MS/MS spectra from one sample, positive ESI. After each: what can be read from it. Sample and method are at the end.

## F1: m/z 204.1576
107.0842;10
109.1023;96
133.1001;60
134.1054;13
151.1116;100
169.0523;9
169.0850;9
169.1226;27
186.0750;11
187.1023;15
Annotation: Best ion formula, uncertain: C10H22NO3+. Confidence 0.70. It comes off at 0.4 min.
Fragment ions: m/z 169.1226 C10H17O2+ (H2O + NH3 lost); m/z 151.1116 C10H15O+ (2 H2O + NH3 lost); m/z 133.1001 C10H13+ (H9NO3 lost); m/z 109.1023 C8H13+ (C2H9NO3 lost); m/z 107.0842 C8H11+ (C2H11NO3 lost)

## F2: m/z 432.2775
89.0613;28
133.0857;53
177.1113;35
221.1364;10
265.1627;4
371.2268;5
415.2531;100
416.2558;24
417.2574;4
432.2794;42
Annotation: Likely Nonaethylene glycol, OCCOCCOCCOCCOCCOCCOCCOCCOCCO (C18H38O10, [M+NH4]+). Class: Organooxygen compounds. Confidence 0.87. It comes off at 0.4 min.
Fragment ions: m/z 432.2794 C18H42NO10+ (precursor); m/z 415.2531 C18H39O10+ (NH3 lost); m/z 371.2268 C16H35O9+ (piece *OCCOCCOCCOCCOCCOCCOCCOCCO); m/z 221.1364 C10H21O5+ (piece *CCOCCOCCOCCOCCO); m/z 177.1113 C8H17O4+ (piece *CCOCCOCCOCCO); m/z 133.0857 C6H13O3+ (piece *CCOCCOCCO); m/z 89.0613 C4H9O2+ (piece *CCOCCO)
Ranked candidates for C18H38O10 [M+NH4]+: Nonaethylene glycol, OCCOCCOCCOCCOCCOCCOCCOCCOCCO: 0.87; not listed: 0.13

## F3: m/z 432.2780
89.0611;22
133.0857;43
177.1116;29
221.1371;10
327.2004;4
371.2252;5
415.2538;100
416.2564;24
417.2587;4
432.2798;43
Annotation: Likely Nonaethylene glycol, OCCOCCOCCOCCOCCOCCOCCOCCOCCO (C18H38O10, [M+NH4]+). Class: Organooxygen compounds. Confidence 0.87. It comes off at 0.4 min.
Fragment ions: m/z 432.2798 C18H42NO10+ (precursor); m/z 415.2538 C18H39O10+ (NH3 lost); m/z 371.2252 C16H35O9+ (piece *OCCOCCOCCOCCOCCOCCOCCOCCO); m/z 221.1371 C10H21O5+ (piece *CCOCCOCCOCCOCCO); m/z 177.1116 C8H17O4+ (piece *CCOCCOCCOCCO); m/z 133.0857 C6H13O3+ (piece *CCOCCOCCO); m/z 89.0611 C4H9O2+ (piece *CCOCCO)
Ranked candidates for C18H38O10 [M+NH4]+: Nonaethylene glycol, OCCOCCOCCOCCOCCOCCOCCOCCOCCO: 0.87; not listed: 0.13

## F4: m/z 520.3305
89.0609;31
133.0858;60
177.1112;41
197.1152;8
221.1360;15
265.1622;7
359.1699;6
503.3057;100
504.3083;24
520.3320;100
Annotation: Likely undecaethylene glycol, OCCOCCOCCOCCOCCOCCOCCOCCOCCOCCOCCO (C22H46O12, [M+NH4]+). Class: Organooxygen compounds. Confidence 0.85. It comes off at 0.5 min.
Fragment ions: m/z 520.3320 C22H50NO12+ (precursor); m/z 503.3057 C22H47O12+ (NH3 lost); m/z 265.1622 C12H25O6+ (piece *CCOCCOCCOCCOCCOCCO); m/z 221.1360 C10H21O5+ (piece *CCOCCOCCOCCOCCO); m/z 197.1152 C11H17O3+; m/z 177.1112 C8H17O4+ (piece *CCOCCOCCOCCO); m/z 133.0858 C6H13O3+ (piece *CCOCCOCCO); m/z 89.0609 C4H9O2+ (piece *CCOCCO)
Ranked candidates for C22H46O12 [M+NH4]+: undecaethylene glycol, OCCOCCOCCOCCOCCOCCOCCOCCOCCOCCOCCO: 0.85; not listed: 0.15

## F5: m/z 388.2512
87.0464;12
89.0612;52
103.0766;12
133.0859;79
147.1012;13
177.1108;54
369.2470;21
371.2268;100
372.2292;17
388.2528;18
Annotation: Likely Octaethylene glycol, OCCOCCOCCOCCOCCOCCOCCOCCO (C16H34O9, [M+NH4]+). Class: Organooxygen compounds. Confidence 0.87. It comes off at 0.6 min.
Fragment ions: m/z 388.2528 C16H38NO9+ (precursor); m/z 371.2268 C16H35O9+ (NH3 lost); m/z 177.1108 C8H17O4+ (piece *CCOCCOCCOCCO); m/z 147.1012 C7H15O3+; m/z 133.0859 C6H13O3+ (piece *CCOCCOCCO); m/z 103.0766 C5H11O2+; m/z 89.0612 C4H9O2+ (piece *CCOCCO)
Ranked candidates for C16H34O9 [M+NH4]+: Octaethylene glycol, OCCOCCOCCOCCOCCOCCOCCOCCO: 0.87; not listed: 0.13

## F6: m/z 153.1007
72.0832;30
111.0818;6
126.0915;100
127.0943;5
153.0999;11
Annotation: Best ion formula, uncertain: C8H13N2O+. May be an in-source fragment. Confidence 0.87. It comes off at 0.6 min.
Fragment ions: m/z 126.0915 C7H12NO+ (HCN lost); m/z 111.0818 C7H11O+ (CH2N2 lost)

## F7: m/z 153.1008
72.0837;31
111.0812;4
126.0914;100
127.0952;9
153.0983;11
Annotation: Best ion formula, uncertain: C8H13N2O+. May be an in-source fragment. Confidence 0.86. It comes off at 0.6 min.
Fragment ions: m/z 126.0914 C7H12NO+ (HCN lost)

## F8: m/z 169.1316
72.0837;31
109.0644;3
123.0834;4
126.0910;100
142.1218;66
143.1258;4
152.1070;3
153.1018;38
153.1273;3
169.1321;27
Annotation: Ion C9H17N2O+, likely [M+H]+ of C9H16N2O; structure open. Confidence 0.81. It comes off at 0.6 min.
Fragment ions: m/z 169.1321 C9H17N2O+ (precursor); m/z 153.1018 C8H13N2O+ (CH4 lost); m/z 142.1218 C8H16NO+ (HCN lost); m/z 126.0910 C7H12NO+ (C2H5N lost)

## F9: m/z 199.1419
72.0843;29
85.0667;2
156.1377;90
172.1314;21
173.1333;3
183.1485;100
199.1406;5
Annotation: Best ion formula, uncertain: C10H19N2O2+. This scan alone may not settle the call. It comes off at 0.7 min.

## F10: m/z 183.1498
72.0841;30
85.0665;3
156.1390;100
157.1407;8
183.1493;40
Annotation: Best ion formula, uncertain: C10H19N2O+. Confidence 0.59. It comes off at 0.7 min.
Fragment ions: m/z 183.1493 C10H19N2O+ (precursor); m/z 156.1390 C9H18NO+ (HCN lost)

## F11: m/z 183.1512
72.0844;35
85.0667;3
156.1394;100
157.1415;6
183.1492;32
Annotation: Composition C10H19N2O+; not identified further. Confidence 0.91. It comes off at 0.7 min.
Fragment ions: m/z 183.1492 C10H19N2O+ (precursor); m/z 156.1394 C9H18NO+ (HCN lost)
Ranked candidates for C10H20N2O2 [M+H-H2O]+: Valrocemide, CCCC(CCC)C(=O)NCC(N)=O: 0.30; not listed: 0.70

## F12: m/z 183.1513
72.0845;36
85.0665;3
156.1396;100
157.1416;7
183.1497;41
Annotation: Composition C10H19N2O+; not identified further. Confidence 0.91. It comes off at 0.7 min.
Fragment ions: m/z 183.1497 C10H19N2O+ (precursor); m/z 156.1396 C9H18NO+ (HCN lost)
Ranked candidates for C10H20N2O2 [M+H-H2O]+: Valrocemide, CCCC(CCC)C(=O)NCC(N)=O: 0.30; not listed: 0.70

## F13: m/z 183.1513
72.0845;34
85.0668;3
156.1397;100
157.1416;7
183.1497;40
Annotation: Composition C10H19N2O+; not identified further. Confidence 0.91. It comes off at 0.8 min.
Fragment ions: m/z 183.1497 C10H19N2O+ (precursor); m/z 156.1397 C9H18NO+ (HCN lost)
Ranked candidates for C10H20N2O2 [M+H-H2O]+: Valrocemide, CCCC(CCC)C(=O)NCC(N)=O: 0.30; not listed: 0.70

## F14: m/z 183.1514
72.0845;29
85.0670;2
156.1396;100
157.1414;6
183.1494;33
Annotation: Ion C10H19N2O+, likely [M+H]+ of C10H18N2O; structure open. This scan alone may not settle the call. Confidence 0.81. It comes off at 0.8 min.
Fragment ions: m/z 183.1494 C10H19N2O+ (precursor); m/z 156.1396 C9H18NO+ (HCN lost)

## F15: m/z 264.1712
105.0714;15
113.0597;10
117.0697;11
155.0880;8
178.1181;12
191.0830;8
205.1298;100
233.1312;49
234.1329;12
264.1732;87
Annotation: Best ion formula, uncertain: C19H22N+. This scan alone may not settle the call. It comes off at 0.8 min.

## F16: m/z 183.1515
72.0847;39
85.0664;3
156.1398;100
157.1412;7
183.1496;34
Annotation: Composition C10H19N2O+; not identified further. Confidence 0.91. It comes off at 0.8 min.
Fragment ions: m/z 183.1496 C10H19N2O+ (precursor); m/z 156.1398 C9H18NO+ (HCN lost)
Ranked candidates for C10H20N2O2 [M+H-H2O]+: Valrocemide, CCCC(CCC)C(=O)NCC(N)=O: 0.30; not listed: 0.70

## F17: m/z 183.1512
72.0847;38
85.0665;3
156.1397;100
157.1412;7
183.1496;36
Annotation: Composition C10H19N2O+; not identified further. Confidence 0.91. It comes off at 0.8 min.
Fragment ions: m/z 183.1496 C10H19N2O+ (precursor); m/z 156.1397 C9H18NO+ (HCN lost)
Ranked candidates for C10H20N2O2 [M+H-H2O]+: Valrocemide, CCCC(CCC)C(=O)NCC(N)=O: 0.30; not listed: 0.70

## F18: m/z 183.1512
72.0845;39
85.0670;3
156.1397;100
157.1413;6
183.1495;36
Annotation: Composition C10H19N2O+; not identified further. Confidence 0.91. It comes off at 0.8 min.
Fragment ions: m/z 183.1495 C10H19N2O+ (precursor); m/z 156.1397 C9H18NO+ (HCN lost)
Ranked candidates for C10H20N2O2 [M+H-H2O]+: Valrocemide, CCCC(CCC)C(=O)NCC(N)=O: 0.30; not listed: 0.70

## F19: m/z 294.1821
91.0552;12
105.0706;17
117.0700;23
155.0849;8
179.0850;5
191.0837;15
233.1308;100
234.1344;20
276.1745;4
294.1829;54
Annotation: Best ion formula, uncertain: C20H24NO+. Confidence 0.67. It comes off at 0.8 min.
Fragment ions: m/z 294.1829 C20H24NO+ (precursor); m/z 233.1308 C18H17+ (C2H7NO lost); m/z 191.0837 C15H11+ (C5H13NO lost); m/z 179.0850 C14H11+ (C6H13NO lost); m/z 155.0849 C12H11+ (C8H13NO lost); m/z 117.0700 C9H9+ (C11H15NO lost); m/z 105.0706 C8H9+ (C12H15NO lost); m/z 91.0552 C7H7+

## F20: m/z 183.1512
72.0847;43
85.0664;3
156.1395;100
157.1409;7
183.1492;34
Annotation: Composition C10H19N2O+; not identified further. Confidence 0.91. It comes off at 0.8 min.
Fragment ions: m/z 183.1492 C10H19N2O+ (precursor); m/z 156.1395 C9H18NO+ (HCN lost)
Ranked candidates for C10H20N2O2 [M+H-H2O]+: Valrocemide, CCCC(CCC)C(=O)NCC(N)=O: 0.30; not listed: 0.70

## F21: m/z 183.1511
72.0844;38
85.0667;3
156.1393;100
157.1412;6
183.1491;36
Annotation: Ion C10H19N2O+, likely [M+H]+ of C10H18N2O; structure open. This scan alone may not settle the call. Confidence 0.89. It comes off at 0.9 min.
Fragment ions: m/z 183.1491 C10H19N2O+ (precursor); m/z 156.1393 C9H18NO+ (HCN lost)
Ranked candidates: N-(1-cyano-2-methylpropyl)-3-methylbutanamide, CC(C)CC(=O)NC(C#N)C(C)C as [M+H]+: 0.07; Valrocemide, CCCC(CCC)C(=O)NCC(N)=O as [M+H-H2O]+: 0.03; N-(1-cyano-2-methylpropyl)-2,2-dimethylpropanamide, CC(C)C(C#N)NC(=O)C(C)(C)C as [M+H]+: 0.03; not listed: 0.87

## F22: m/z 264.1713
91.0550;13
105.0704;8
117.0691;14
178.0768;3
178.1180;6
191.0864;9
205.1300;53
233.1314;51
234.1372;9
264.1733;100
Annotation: Best ion formula, uncertain: C19H22N+. This scan alone may not settle the call. Confidence 0.82. It comes off at 0.9 min.
Fragment ions: m/z 264.1733 C19H22N+ (precursor); m/z 233.1314 C18H17+ (CH5N lost); m/z 191.0864 C15H11+ (C4H11N lost); m/z 117.0691 C9H9+ (C10H13N lost); m/z 105.0704 C8H9+ (C11H13N lost); m/z 91.0550 C7H7+ (C12H15N lost)

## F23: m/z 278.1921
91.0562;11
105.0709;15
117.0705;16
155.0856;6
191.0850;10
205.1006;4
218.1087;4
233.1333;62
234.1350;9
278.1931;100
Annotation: Best ion formula, uncertain: C20H24N+. This scan alone may not settle the call. Confidence 0.75. It comes off at 0.9 min.
Fragment ions: m/z 278.1931 C20H24N+ (precursor); m/z 233.1333 C18H17+ (C2H7N lost); m/z 205.1006 C16H13+ (C4H11N lost); m/z 191.0850 C15H11+ (C5H13N lost); m/z 155.0856 C12H11+ (C8H13N lost); m/z 117.0705 C9H9+ (C11H15N lost); m/z 105.0709 C8H9+ (C12H15N lost)

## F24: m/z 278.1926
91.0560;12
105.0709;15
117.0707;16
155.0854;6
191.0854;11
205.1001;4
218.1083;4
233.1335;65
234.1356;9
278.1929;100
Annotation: Best ion formula, uncertain: C20H24N+. This scan alone may not settle the call. Confidence 0.73. It comes off at 0.9 min.
Fragment ions: m/z 278.1929 C20H24N+ (precursor); m/z 233.1335 C18H17+ (C2H7N lost); m/z 205.1001 C16H13+ (C4H11N lost); m/z 191.0854 C15H11+ (C5H13N lost); m/z 155.0854 C12H11+ (C8H13N lost); m/z 117.0707 C9H9+ (C11H15N lost); m/z 105.0709 C8H9+ (C12H15N lost)

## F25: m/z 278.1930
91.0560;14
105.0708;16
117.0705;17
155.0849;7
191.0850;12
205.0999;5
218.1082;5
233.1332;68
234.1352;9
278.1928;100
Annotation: Best ion formula, uncertain: C20H24N+. This scan alone may not settle the call. Confidence 0.70. It comes off at 0.9 min.
Fragment ions: m/z 278.1928 C20H24N+ (precursor); m/z 233.1332 C18H17+ (C2H7N lost); m/z 205.0999 C16H13+ (C4H11N lost); m/z 191.0850 C15H11+ (C5H13N lost); m/z 155.0849 C12H11+ (C8H13N lost); m/z 117.0705 C9H9+ (C11H15N lost); m/z 105.0708 C8H9+ (C12H15N lost)

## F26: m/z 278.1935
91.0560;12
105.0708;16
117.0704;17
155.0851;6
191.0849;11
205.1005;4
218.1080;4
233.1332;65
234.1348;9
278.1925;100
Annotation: Best ion formula, uncertain: C20H24N+. This scan alone may not settle the call. Confidence 0.58. It comes off at 0.9 min.
Fragment ions: m/z 278.1925 C20H24N+ (precursor); m/z 233.1332 C18H17+ (C2H7N lost); m/z 205.1005 C16H13+ (C4H11N lost); m/z 191.0849 C15H11+ (C5H13N lost); m/z 155.0851 C12H11+ (C8H13N lost); m/z 117.0704 C9H9+ (C11H15N lost); m/z 105.0708 C8H9+ (C12H15N lost)

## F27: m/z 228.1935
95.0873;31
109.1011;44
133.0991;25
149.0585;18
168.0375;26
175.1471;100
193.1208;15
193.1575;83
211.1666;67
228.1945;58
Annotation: Ion C13H26NO2+, likely [M+NH4]+ of C13H22O2; structure open. Confidence 0.81. It comes off at 1.0 min.
Fragment ions: m/z 228.1945 C13H26NO2+ (precursor); m/z 211.1666 C13H23O2+ (NH3 lost); m/z 193.1575 C13H21O+ (H2O + NH3 lost); m/z 175.1471 C13H19+ (2 H2O + NH3 lost); m/z 133.0991 C10H13+ (C3H13NO2 lost); m/z 109.1011 C8H13+ (C5H13NO2 lost)

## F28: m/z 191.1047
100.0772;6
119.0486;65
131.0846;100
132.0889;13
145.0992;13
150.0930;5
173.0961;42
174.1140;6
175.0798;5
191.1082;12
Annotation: Losses from the precursor: CH2O2 to 145.0992, C2H4O2 to 131.0846. Tentative formulas, best first: C12H15O2+ (53% of fragment height). Assuming C12H15O2+: fragment formulas: 173.0961 C12H13O+, 145.0992 C11H13+, 131.0846 C10H11+, 119.0486 C8H7O+. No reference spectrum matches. It comes off at 1.0 min.

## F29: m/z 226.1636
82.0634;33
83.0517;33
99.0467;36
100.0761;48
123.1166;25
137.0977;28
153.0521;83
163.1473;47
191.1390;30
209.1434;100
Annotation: Formula: undetermined. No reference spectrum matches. It comes off at 1.1 min.

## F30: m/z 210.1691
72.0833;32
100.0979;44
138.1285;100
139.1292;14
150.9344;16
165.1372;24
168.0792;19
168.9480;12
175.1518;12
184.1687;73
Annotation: Formula: undetermined. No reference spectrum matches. It comes off at 1.2 min.

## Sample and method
Source given for the study: eudicotyledons
Mass spectrometer: Maxis II q-TOF
Preparation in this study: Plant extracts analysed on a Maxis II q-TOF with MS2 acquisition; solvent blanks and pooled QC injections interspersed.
Title: Various plant parts
Tags: Euphorbia, LC-MS
